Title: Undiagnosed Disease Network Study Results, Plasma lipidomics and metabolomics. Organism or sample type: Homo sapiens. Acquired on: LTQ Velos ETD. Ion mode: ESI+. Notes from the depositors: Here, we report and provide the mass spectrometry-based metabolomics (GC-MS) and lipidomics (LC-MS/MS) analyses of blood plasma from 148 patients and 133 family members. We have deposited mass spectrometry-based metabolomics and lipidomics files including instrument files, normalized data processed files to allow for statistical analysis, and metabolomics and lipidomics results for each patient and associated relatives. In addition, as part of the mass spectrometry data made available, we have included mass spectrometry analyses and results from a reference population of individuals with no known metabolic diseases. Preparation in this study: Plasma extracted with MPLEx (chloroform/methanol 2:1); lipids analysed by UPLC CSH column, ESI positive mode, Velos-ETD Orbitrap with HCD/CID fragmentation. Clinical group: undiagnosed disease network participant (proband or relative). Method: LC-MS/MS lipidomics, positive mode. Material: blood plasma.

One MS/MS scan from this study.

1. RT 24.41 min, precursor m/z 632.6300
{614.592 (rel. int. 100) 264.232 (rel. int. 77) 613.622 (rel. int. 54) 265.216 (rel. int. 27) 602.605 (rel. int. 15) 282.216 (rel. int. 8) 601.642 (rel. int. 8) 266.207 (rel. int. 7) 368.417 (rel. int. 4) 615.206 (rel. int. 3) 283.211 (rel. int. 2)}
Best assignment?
The ion is C42H82NO2+. This scan alone may not settle the call.
